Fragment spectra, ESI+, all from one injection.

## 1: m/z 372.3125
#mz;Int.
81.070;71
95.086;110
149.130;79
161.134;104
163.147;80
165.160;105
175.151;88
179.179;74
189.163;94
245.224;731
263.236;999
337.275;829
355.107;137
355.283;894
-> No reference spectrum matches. Tentative formulas, best first: C21H42NO4+, score 0.93. Assuming C21H42NO4+: main product ions: 355.283 C21H39O4+, 337.275 C21H37O3+, 263.236 C18H31O+, 189.163 C14H21+, 179.179 C13H23+, 95.086 C7H11+, 81.070 C6H9+. Neutral losses: H2O + NH3 to 337.275. Retention 139 s.

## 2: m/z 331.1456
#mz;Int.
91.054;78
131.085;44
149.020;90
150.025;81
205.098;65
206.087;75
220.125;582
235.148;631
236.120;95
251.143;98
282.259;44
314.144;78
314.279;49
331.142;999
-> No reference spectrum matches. Formula: undetermined. Small ions: 131.085 C10H11+, 91.054 C7H7+. Retention 141 s.

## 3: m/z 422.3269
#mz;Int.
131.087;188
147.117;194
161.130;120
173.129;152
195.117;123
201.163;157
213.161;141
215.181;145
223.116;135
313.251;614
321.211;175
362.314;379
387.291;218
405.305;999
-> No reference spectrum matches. Formula: undetermined. Small ions: 147.117 C11H15+, 131.087 C10H11+. Retention 142 s.

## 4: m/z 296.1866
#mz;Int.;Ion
149.023;999;C8H5O3+ loss of C8H21NO
205.086;155;
279.159;176;C16H23O4+ loss of NH3
-> [M+NH4]+ of C16H22O4; probably Dibutyl phthalate, CCCCOC(=O)c1ccccc1C(=O)OCCCC or a near isomer. Confidence 0.90. Retention 143 s.
Structure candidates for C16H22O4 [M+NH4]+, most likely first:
Dibutyl phthalate, CCCCOC(=O)c1ccccc1C(=O)OCCCC, p=0.45
Diisobutyl phthalate, CC(C)COC(=O)c1ccccc1C(=O)OCC(C)C, p=0.03
something else, p=0.52

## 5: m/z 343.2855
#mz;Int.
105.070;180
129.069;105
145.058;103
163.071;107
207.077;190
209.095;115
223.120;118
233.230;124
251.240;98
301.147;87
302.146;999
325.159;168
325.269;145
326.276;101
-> Best ion formula, uncertain: C20H39O4+. This scan alone may not settle the call. Retention 143 s.

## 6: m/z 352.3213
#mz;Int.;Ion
74.098;116;
81.071;50;C6H9+
95.087;52;
109.100;31;
123.119;43;
161.132;30;C12H17+ loss of C10H25NO2
163.147;31;
207.173;24;
265.214;24;
317.284;55;C22H37O+ loss of H2O + NH3
334.314;28;
335.295;581;C22H39O2+ loss of NH3
352.323;999;C22H42NO2+ precursor
-> Ion formula C22H42NO2+; adduct and structure open. This scan alone may not settle the call. Confidence 0.98. Retention 143 s.

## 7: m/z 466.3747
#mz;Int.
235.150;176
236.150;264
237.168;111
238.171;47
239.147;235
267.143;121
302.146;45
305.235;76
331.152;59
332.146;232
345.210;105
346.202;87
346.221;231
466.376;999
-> Best ion formula, uncertain: C24H52NO7+. This spectrum alone may not be enough to confirm it. Retention 144 s.

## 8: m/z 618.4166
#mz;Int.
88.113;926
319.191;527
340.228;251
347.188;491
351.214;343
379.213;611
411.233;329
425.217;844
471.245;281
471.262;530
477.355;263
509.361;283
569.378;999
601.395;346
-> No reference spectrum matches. Formula: undetermined. Small ions: 88.113 C5H14N+. Retention 145 s.

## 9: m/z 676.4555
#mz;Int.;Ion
184.073;179;C5H15NO4P+
676.456;999;C35H67NO9P+ precursor
-> Likely formula C35H66NO9P ([M+H]+, ion C35H67NO9P+). Confidence 0.83. Retention 145 s.

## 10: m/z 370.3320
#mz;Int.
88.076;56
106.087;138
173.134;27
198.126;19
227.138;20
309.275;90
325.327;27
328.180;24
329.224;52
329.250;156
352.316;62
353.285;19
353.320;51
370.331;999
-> Best ion formula, uncertain: C22H44NO3+. Retention 146 s.

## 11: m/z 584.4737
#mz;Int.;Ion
89.060;26;C4H9O2+
133.086;56;C6H13O3+
177.113;40;C8H17O4+
219.174;280;C15H23O+
220.177;205;
221.137;11;C10H21O5+
371.227;246;C16H35O9+
526.296;13;
526.386;15;
567.448;99;C30H63O9+ loss of NH3
584.474;999;C30H66NO9+ precursor
-> [M+NH4]+ of C30H62O9; probably CCCCCCCCCCCCCCOCCOCCOCCOCCOCCOCCOCCOCCO or a near isomer. Confidence 0.73. Retention 147 s.
Structure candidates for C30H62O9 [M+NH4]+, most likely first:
CCCCCCCCCCCCCCOCCOCCOCCOCCOCCOCCOCCOCCO, p=0.73
something else, p=0.27

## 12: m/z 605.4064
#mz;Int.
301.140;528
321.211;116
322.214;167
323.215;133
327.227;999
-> Best ion formula, uncertain: C30H62KO9+. Another ion of the same compound would help confirm this. Retention 147 s.

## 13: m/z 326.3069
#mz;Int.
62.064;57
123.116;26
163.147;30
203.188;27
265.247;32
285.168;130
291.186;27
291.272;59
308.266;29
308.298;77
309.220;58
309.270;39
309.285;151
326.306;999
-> Ion formula C20H40NO2+; adduct and structure open. Retention 148 s.

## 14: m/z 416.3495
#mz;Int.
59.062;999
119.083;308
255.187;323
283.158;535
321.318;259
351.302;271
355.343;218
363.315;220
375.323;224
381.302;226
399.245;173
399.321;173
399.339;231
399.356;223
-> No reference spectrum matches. Formula: undetermined. Neutral losses: NH3 to 399.321. Retention 149 s.

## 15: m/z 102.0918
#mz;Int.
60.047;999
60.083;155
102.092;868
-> Best ion formula, uncertain: C5H12NO+. Retention 151 s.

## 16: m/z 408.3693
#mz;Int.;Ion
89.059;147;
133.085;156;
177.111;64;
195.123;999;C8H19O5+
391.343;728;C22H47O5+ loss of NH3
408.370;644;C22H50NO5+ precursor
-> [M+NH4]+ of C22H46O5; a weak lead is 2-[2-[2-(2-tetradecoxyethoxy)ethoxy]ethoxy]ethanol, CCCCCCCCCCCCCCOCCOCCOCCOCCO or something close to it. Likely class: Organooxygen compounds. Confidence 0.51. Retention 154 s.
Structure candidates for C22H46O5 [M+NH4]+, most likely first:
2-[2-[2-(2-tetradecoxyethoxy)ethoxy]ethoxy]ethanol, CCCCCCCCCCCCCCOCCOCCOCCOCCO, p=0.51
something else, p=0.49

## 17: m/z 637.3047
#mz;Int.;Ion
337.025;101;
393.087;116;C15H23O8P2+
469.119;72;C21H27O8P2+ loss of C12H24
525.182;334;C25H35O8P2+ loss of C8H16
581.244;860;C29H43O8P2+ loss of C4H8
637.307;999;C33H51O8P2+ precursor
-> Best ion formula, uncertain: C33H51O8P2+. Another ion of the same compound would help confirm this. Confidence 0.65. Retention 162 s.

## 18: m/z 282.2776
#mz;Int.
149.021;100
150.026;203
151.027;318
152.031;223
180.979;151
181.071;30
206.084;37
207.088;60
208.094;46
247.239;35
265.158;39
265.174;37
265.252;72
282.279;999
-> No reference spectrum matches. Formula: undetermined. Retention 166 s.

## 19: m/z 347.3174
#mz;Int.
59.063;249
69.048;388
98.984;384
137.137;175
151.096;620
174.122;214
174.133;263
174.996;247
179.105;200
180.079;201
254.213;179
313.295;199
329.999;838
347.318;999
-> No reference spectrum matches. Formula: undetermined. Retention 167 s.

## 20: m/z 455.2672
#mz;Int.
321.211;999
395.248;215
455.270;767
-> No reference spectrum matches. Tentative formulas, best first: C21H45O6P2+, score 0.13. Retention 168 s.

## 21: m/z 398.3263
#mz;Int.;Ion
121.100;105;
131.085;68;C10H11+
135.115;82;
145.101;76;C11H13+
159.116;69;C12H15+
173.131;70;
205.195;152;C15H25+ loss of C8H19NO4
247.238;67;
261.256;77;
271.243;571;C20H31+ loss of C3H13NO4
289.252;991;C20H33O+ loss of C3H11NO3
363.287;292;C23H39O3+ loss of H2O + NH3
381.300;999;C23H41O4+ loss of NH3
398.326;477;C23H44NO4+ precursor
-> Likely formula C23H40O4 ([M+NH4]+, ion C23H44NO4+). Confidence 0.99. Retention 169 s.

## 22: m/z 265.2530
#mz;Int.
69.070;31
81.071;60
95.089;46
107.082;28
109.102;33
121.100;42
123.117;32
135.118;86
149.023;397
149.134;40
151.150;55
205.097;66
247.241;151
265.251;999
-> Best ion formula, uncertain: C18H33O+. May be an in-source fragment. Retention 171 s.

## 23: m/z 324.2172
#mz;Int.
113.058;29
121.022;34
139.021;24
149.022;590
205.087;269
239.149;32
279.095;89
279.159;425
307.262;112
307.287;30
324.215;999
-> Best ion formula, uncertain: C18H30NO4+. This scan alone may not settle the call. Retention 172 s.

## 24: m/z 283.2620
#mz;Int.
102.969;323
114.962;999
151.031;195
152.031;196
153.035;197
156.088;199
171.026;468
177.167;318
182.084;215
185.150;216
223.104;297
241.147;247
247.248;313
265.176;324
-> Best ion formula, uncertain: C18H35O2+. This scan alone may not settle the call. Retention 177 s.

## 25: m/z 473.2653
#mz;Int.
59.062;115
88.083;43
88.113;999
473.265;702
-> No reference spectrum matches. Tentative formulas, best first: C26H37N2O6+, score 0.12. Small ions: 88.113 C5H14N+. Retention 177 s.

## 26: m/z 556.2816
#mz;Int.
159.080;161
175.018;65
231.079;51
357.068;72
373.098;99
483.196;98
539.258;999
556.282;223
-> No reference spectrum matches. Formula: undetermined. Retention 177 s.

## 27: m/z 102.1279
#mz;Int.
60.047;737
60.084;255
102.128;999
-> Best ion formula, uncertain: C6H16N+. Retention 179 s.

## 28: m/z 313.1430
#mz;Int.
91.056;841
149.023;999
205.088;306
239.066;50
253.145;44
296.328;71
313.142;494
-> Best ion formula, uncertain: C19H21O4+. This scan alone may not settle the call. Retention 179 s.

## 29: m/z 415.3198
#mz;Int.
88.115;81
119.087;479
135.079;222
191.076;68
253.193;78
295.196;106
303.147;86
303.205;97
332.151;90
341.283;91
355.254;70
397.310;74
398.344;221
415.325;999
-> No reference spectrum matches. Formula: undetermined. Neutral losses: H2O to 397.310. Retention 180 s.

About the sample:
Species: Homo sapiens
Dose: 200 µM oleate for 24 h
Strain: HuH-7_Lok
Material: HuH-7_Lok liver cell line cells
Medium: delipidated serum DMEM
Treatment: BSA-oleate
Genotype: PNPLA3 wild type overexpression
Study: Metabolomics Workbench ST000679 - GNPS - Functional genomics study on Non Alcoholic fatty liver disease (NAFLD) - part II
